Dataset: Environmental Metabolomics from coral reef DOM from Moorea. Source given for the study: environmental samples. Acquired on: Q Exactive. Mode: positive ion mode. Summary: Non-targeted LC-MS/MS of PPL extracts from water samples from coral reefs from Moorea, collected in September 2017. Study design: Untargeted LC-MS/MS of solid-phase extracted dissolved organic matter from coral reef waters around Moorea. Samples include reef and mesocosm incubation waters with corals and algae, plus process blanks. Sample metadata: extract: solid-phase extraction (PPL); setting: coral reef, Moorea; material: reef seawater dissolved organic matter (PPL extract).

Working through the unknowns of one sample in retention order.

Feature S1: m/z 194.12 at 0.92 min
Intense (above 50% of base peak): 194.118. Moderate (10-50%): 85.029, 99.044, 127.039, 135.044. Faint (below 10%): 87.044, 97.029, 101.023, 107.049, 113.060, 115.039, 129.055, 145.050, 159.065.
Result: Formula: undetermined. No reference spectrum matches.

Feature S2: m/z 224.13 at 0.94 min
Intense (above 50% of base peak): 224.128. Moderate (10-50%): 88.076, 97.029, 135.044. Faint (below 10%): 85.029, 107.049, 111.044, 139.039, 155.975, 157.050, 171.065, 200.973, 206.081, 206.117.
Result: By mass alone: 139.039 C7H7O3+, 111.044 C6H7O2+, 107.049 C7H7O+, 97.029 C5H5O2+, 88.076 C4H10NO+, 85.029 C4H5O2+. Formula: undetermined. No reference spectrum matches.

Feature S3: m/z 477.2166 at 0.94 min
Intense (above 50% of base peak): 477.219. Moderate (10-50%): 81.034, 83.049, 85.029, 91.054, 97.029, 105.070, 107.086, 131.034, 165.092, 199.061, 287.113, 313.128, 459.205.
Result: By mass alone: 165.092 C10H13O2+, 131.034 C5H7O4+, 107.086 C8H11+, 105.070 C8H9+, 97.029 C5H5O2+, 91.054 C7H7+, 85.029 C4H5O2+, 83.049 C5H7O+, 81.034 C5H5O+. Often a marker: 91.054 (benzyl or tropylium); isomers are possible. Formula: undetermined. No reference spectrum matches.

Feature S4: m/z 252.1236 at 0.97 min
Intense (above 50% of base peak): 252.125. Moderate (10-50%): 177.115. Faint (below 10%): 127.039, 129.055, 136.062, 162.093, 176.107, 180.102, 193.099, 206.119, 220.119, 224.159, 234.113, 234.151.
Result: By mass alone: 136.062 C5H6N5+, 127.039 C6H7O3+. Often a marker: 136.062 (protonated adenine); isomers are possible. Formula: undetermined. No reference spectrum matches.

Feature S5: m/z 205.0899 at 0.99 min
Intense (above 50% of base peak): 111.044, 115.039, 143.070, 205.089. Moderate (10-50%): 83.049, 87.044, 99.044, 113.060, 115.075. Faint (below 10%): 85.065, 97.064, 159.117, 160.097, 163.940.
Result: By mass alone: 159.117 C12H15+, 143.070 C7H11O3+, 115.075 C6H11O2+, 115.039 C5H7O3+, 113.060 C6H9O2+, 99.044 C5H7O2+, 87.044 C4H7O2+, 83.049 C5H7O+. Formula: undetermined. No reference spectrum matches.

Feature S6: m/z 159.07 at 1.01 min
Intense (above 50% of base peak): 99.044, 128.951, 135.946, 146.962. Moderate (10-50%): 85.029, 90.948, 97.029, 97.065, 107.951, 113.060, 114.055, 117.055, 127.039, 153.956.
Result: Reads as inorganic or metal-containing ion. This scan alone may not settle the call.

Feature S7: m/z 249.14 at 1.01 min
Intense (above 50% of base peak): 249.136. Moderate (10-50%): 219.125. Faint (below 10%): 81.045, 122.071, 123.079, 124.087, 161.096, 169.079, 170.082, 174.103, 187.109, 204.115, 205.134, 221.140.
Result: Formula: undetermined. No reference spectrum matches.

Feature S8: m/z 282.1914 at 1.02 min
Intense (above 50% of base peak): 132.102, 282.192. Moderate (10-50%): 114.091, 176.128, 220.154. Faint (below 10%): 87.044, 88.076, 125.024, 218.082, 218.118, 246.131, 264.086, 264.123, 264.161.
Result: By mass alone: 132.102 C6H14NO2+, 88.076 C4H10NO+. Formula: undetermined. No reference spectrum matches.

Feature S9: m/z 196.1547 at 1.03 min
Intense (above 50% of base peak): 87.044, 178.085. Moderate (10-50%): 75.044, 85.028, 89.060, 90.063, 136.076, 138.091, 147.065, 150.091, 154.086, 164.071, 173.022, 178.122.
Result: Formula: undetermined. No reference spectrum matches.

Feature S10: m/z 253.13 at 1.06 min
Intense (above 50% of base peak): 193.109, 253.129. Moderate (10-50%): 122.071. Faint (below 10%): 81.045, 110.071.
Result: By mass alone: 122.071 C6H8N3+, 81.045 C4H5N2+. Formula: undetermined. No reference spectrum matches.

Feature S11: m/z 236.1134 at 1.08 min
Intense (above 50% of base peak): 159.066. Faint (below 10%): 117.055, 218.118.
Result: By mass alone: 159.066 C7H11O4+. Formula: undetermined. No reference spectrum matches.

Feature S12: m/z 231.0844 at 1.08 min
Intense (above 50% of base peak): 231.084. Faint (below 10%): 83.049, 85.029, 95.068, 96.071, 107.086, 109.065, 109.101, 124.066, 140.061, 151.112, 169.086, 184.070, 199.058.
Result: By mass alone: 107.086 C8H11+. Formula: undetermined. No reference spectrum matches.

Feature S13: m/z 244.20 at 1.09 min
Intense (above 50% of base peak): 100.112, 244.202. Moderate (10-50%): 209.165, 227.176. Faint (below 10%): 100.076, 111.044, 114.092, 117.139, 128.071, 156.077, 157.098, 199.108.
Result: By mass alone: 117.139 C6H17N2+. Formula: undetermined. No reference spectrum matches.

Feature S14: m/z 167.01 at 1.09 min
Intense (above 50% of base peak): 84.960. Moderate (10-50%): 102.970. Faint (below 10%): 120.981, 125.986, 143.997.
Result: Reads as calcium adduct ion (CaC3H8N2O2Na+).

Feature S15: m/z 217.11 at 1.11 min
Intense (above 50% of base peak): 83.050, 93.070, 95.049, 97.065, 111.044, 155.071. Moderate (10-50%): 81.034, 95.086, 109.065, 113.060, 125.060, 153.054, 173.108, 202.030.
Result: By mass alone: 173.108 C11H13N2+, 109.065 C7H9O+, 97.065 C6H9O+, 95.086 C7H11+, 95.049 C6H7O+, 93.070 C7H9+, 83.050 C5H7O+, 81.034 C5H5O+. Formula: undetermined. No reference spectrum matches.

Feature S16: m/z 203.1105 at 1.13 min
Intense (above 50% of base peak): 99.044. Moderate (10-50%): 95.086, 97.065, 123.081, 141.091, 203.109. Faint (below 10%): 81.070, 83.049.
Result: By mass alone: 141.091 C8H13O2+, 99.044 C5H7O2+, 97.065 C6H9O+, 95.086 C7H11+, 81.070 C6H9+. Formula: undetermined. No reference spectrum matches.

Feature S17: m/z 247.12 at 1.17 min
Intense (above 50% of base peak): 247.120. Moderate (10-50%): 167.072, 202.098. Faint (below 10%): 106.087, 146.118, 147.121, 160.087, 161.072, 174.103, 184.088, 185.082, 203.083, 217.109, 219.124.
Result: By mass alone: 174.103 C10H12N3+, 160.087 C9H10N3+, 146.118 C7H16NO2+, 106.087 C4H12NO2+. Formula: undetermined. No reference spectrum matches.

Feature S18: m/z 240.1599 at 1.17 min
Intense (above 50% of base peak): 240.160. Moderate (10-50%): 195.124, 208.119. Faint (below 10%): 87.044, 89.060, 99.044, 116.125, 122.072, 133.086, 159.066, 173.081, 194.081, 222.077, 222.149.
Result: By mass alone: 133.086 C6H13O3+, 99.044 C5H7O2+, 89.060 C4H9O2+, 87.044 C4H7O2+. Often a marker: 133.086 (polyethylene glycol unit), 89.060 (polyethylene glycol unit); isomers are possible. Formula: undetermined. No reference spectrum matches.

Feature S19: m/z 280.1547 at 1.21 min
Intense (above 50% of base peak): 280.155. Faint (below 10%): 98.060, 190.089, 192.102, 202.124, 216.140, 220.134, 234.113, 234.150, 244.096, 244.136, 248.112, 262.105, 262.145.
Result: By mass alone: 98.060 C5H8NO+. Formula: undetermined. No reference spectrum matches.

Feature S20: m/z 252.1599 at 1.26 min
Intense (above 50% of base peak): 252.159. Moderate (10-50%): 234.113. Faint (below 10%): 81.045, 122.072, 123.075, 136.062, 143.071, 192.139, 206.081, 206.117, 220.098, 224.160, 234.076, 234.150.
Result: By mass alone: 143.071 C7H11O3+. Formula: undetermined. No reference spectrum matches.

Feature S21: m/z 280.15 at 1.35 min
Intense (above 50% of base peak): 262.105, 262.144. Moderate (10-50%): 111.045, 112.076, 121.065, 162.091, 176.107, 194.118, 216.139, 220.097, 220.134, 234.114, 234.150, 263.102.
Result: By mass alone: 121.065 C8H9O+, 112.076 C6H10NO+. Formula: undetermined. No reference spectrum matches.

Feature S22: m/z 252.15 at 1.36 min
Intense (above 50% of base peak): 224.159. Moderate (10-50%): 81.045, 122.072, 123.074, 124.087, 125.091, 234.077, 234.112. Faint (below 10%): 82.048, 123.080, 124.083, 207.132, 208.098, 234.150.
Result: By mass alone: 122.072 C6H8N3+, 81.045 C4H5N2+. Formula: undetermined. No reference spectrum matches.

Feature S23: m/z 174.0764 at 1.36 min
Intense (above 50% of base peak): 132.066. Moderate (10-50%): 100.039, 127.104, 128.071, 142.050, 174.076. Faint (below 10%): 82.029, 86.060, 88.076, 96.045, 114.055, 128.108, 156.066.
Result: By mass alone: 156.066 C7H10NO3+, 142.050 C6H8NO3+, 132.066 C5H10NO3+, 128.071 C6H10NO2+, 114.055 C5H8NO2+, 100.039 C4H6NO2+, 96.045 C5H6NO+. Formula: undetermined. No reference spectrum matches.

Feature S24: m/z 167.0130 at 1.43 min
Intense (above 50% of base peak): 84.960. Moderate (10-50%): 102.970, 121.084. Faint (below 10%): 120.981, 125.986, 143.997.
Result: Reads as inorganic or metal-containing ion.

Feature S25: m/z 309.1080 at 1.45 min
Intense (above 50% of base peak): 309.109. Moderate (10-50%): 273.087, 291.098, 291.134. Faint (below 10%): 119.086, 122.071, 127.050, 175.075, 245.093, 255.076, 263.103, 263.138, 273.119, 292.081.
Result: By mass alone: 122.071 C6H8N3+. Formula: undetermined. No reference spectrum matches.

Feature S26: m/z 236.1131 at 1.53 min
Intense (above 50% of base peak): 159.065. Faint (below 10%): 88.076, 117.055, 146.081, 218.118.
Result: By mass alone: 159.065 C7H11O4+. Formula: undetermined. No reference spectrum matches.

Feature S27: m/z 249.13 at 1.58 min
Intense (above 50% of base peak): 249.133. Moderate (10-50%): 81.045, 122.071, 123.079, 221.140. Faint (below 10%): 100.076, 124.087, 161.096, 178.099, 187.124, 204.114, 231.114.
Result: Formula: undetermined. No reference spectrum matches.

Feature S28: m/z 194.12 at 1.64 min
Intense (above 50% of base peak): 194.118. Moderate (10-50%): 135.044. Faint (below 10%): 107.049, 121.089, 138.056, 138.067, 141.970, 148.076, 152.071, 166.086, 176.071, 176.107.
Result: Formula: undetermined. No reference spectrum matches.

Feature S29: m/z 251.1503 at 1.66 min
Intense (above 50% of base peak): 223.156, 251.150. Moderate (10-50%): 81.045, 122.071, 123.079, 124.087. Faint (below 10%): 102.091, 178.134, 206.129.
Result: By mass alone: 124.087 C6H10N3+, 122.071 C6H8N3+, 102.091 C5H12NO+, 81.045 C4H5N2+. Formula: undetermined. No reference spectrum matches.
